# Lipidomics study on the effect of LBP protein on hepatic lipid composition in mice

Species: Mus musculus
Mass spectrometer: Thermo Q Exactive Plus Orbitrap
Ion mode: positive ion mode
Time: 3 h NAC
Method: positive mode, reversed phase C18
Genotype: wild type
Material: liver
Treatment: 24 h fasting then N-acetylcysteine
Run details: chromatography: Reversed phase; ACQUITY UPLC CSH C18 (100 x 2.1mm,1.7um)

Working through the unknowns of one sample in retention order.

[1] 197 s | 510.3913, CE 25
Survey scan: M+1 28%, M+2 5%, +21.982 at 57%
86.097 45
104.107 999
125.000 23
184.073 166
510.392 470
Probably LPC O-18:0, C26H56NO6P, as [M+H]+. Estimated probability 0.76.
Peak assignments: 510.392: C26H57NO6P+ precursor | 184.073: C5H15NO4P+ | 104.107: C5H14NO+ | 86.097: C5H12N+

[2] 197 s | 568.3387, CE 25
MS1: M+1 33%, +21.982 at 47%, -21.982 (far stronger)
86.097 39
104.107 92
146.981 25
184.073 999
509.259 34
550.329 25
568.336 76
Probably LPC 22:6, C30H50NO7P, as [M+H]+. Estimated probability 0.84.
Peak assignments: 568.336: C30H51NO7P+ precursor | 184.073: C5H15NO4P+ | 104.107: C5H14NO+

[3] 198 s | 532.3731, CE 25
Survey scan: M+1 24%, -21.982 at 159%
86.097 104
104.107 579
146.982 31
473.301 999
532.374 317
Probably PC O-18:0, C26H56NO6P, as [M+Na]+. Estimated probability 0.74.
Peak assignments: 532.374: C26H56NNaO6P+ precursor | 473.301: C23H47NaO6P+ loss of C3H9N | 104.107: C5H14NO+ | 86.097: C5H12N+

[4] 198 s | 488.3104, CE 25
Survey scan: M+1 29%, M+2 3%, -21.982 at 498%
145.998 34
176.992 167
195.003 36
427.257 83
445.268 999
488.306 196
Probably LPE O-18:1, C23H48NO6P, as [M+Na]+. Estimated probability 0.72.
Peak assignments: 445.268: C21H43NaO6P+ loss of C2H5N | 427.257: C21H41NaO5P+ loss of C2H7NO | 176.992: C3H7NaO5P+

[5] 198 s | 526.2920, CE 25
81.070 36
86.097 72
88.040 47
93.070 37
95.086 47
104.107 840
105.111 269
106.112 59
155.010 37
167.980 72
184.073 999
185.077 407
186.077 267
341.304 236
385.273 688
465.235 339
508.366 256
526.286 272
Ion formula C27H45NO7P+; adduct and structure open. The spectrum may be mixed.

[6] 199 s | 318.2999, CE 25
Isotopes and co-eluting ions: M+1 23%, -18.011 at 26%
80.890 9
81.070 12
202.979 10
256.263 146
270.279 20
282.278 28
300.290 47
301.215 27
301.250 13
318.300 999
Ion formula C18H40NO3+; adduct and structure open. This scan alone may not settle the call.

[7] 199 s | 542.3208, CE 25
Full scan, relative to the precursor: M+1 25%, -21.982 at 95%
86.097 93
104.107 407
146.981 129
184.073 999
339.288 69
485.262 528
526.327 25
Probably LPC 20:5, C28H48NO7P, as [M+H]+. Estimated probability 0.78.
Peak assignments: 184.073: C5H15NO4P+ | 104.107: C5H14NO+ | 86.097: C5H12N+

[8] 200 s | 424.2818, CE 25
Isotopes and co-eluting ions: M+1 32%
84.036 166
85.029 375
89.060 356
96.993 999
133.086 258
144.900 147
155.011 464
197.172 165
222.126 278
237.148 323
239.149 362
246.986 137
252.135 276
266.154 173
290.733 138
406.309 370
Ranked ion formulas (unconfirmed): C20H43NO6P+ (59% of fragment height). Top candidate: [M+H]+ of C20H42NO6P. Under C20H43NO6P+: peaks explained: 252.135 C10H23NO4P+, 222.126 C9H21NO3P+, 155.011 C3H8O5P+, 133.086 C6H13O3+, 96.993 C4HO3+, 89.060 C4H9O2+, 85.029 C4H5O2+.

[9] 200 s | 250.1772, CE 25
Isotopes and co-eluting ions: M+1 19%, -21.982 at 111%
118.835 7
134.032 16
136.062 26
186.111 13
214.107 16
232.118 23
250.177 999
Ion formula C13H25NNaO2+; adduct and structure open. Another ion of the same compound would help confirm this.

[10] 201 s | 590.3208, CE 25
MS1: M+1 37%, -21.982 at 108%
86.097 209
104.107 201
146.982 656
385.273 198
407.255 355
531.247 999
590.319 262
Tentatively the lipid LPC 22:6 (C30H50NO7P, [M+Na]+). Estimated probability 0.62.
Peak assignments: 590.319: C30H50NNaO7P+ precursor | 531.247: C27H41NaO7P+ loss of C3H9N | 146.982: C2H5NaO4P+ | 104.107: C5H14NO+ | 86.097: C5H12N+

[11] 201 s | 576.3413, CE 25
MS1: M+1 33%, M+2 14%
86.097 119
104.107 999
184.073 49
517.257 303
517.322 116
Tentatively the lipid LPC 19:0 (C27H56NO7P, [M+K]+). Another ion of the same compound would help confirm this. Estimated probability 0.51.
Peak assignments: 104.107: C5H14NO+ | 86.097: C5H12N+

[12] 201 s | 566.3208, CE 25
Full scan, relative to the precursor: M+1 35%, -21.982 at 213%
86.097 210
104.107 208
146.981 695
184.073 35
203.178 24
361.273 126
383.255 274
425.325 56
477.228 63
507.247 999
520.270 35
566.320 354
Probably LPC 20:4, C28H50NO7P, as [M+Na]+. Estimated probability 0.85.
Peak assignments: 566.320: C28H50NNaO7P+ precursor | 507.247: C25H41NaO7P+ loss of C3H9N | 361.273: C21H38NaO3+ | 146.981: C2H5NaO4P+ | 104.107: C5H14NO+ | 86.097: C5H12N+

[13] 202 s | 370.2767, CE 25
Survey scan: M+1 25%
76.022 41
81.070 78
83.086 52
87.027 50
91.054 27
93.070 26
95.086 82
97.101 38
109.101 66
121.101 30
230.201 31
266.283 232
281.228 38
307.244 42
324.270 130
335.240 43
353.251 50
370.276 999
Losses from the precursor: NH3 to 353.251, H2O + NH3 to 335.240. By mass alone: 109.101 C8H13+, 97.101 C7H13+, 95.086 C7H11+, 93.070 C7H9+, 91.054 C7H7+, 83.086 C6H11+, 81.070 C6H9+.

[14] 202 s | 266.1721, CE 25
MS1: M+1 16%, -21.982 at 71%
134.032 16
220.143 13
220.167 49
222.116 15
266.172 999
Best ion formula, uncertain: C13H25NNaO3+. Estimated probability 0.72.
Peak assignments: 266.172: C13H25NNaO3+ precursor | 220.167: C12H23NNaO+ loss of CH2O2

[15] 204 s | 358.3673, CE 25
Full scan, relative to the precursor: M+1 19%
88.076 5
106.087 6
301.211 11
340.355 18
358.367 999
Best ion formula, uncertain: C22H48NO2+.

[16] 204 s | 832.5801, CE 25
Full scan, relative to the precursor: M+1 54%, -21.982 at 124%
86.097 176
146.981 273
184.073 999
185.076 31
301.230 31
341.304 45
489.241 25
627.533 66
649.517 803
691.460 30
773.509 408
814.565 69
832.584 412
Best ion formula, uncertain: C46H84NNaO8P+. Estimated probability 0.61.
Peak assignments: 832.584: C46H84NNaO8P+ precursor | 773.509: C43H75NaO8P+ loss of C3H9N | 627.533: C39H72NaO4+ | 146.981: C2H5NaO4P+ | 86.097: C5H12N+

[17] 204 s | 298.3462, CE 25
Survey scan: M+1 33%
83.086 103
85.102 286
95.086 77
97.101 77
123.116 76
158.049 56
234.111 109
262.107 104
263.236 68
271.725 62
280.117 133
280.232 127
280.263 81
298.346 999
Best ion formula, uncertain: C20H44N+. This scan alone may not settle the call.

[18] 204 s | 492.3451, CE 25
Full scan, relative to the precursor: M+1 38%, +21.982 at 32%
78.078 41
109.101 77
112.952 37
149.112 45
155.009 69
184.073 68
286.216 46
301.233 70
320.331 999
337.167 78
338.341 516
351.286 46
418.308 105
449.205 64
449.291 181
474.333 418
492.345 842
Probably LPE O-20:2, C25H50NO6P, as [M+H]+. Estimated probability 0.88.
Peak assignments: 492.345: C25H51NO6P+ precursor | 474.333: C25H49NO5P+ loss of H2O | 418.308: C22H45NO4P+ loss of C3H6O2 | 338.341: C22H44NO+ | 320.331: C22H42N+ | 184.073: C5H15NO4P+ | 109.101: C8H13+

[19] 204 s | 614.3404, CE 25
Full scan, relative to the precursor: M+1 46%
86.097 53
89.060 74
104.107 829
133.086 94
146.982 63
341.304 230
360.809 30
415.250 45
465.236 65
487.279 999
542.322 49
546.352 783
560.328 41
By mass alone: 104.107 C5H14NO+, 89.060 C4H9O2+, 86.097 C5H12N+.

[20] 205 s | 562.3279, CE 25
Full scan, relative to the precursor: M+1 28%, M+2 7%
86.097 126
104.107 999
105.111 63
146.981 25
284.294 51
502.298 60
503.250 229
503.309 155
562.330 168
By mass alone: 104.107 C5H14NO+, 86.097 C5H12N+.

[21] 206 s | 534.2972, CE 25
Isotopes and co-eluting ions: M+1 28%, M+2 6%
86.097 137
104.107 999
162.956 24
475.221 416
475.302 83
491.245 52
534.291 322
Probably LPC 16:0, C24H50NO7P, as [M+K]+. Estimated probability 0.81.
Peak assignments: 534.291: C24H50KNO7P+ precursor | 475.221: C21H41KO7P+ loss of C3H9N | 104.107: C5H14NO+ | 86.097: C5H12N+

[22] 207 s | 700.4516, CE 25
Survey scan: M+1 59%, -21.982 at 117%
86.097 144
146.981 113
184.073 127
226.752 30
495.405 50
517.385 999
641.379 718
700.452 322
Probably PC 27:1;O, C35H68NO9P, as [M+Na]+. Estimated probability 0.87.
Peak assignments: 700.452: C35H68NNaO9P+ precursor | 641.379: C32H59NaO9P+ loss of C3H9N | 517.385: C30H54NaO5+ | 146.981: C2H5NaO4P+ | 86.097: C5H12N+

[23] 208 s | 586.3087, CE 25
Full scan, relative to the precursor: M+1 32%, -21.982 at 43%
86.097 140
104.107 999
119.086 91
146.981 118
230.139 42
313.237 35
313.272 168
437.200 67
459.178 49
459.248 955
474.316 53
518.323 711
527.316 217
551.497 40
By mass alone: 119.086 C9H11+, 104.107 C5H14NO+, 86.097 C5H12N+.

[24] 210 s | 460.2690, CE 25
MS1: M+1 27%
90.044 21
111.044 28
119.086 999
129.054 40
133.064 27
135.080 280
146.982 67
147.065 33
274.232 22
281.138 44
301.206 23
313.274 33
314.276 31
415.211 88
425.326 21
Ranked ion formulas (unconfirmed): C26H38NO6+ (67% of fragment height). Under C26H38NO6+: peaks explained: 415.211 C24H31O6+, 281.138 C15H21O5+, 135.080 C9H11O+, 129.054 C6H9O3+, 119.086 C9H11+.

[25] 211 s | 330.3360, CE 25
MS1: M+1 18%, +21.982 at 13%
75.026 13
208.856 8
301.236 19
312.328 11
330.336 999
Best ion formula, uncertain: C20H44NO2+.
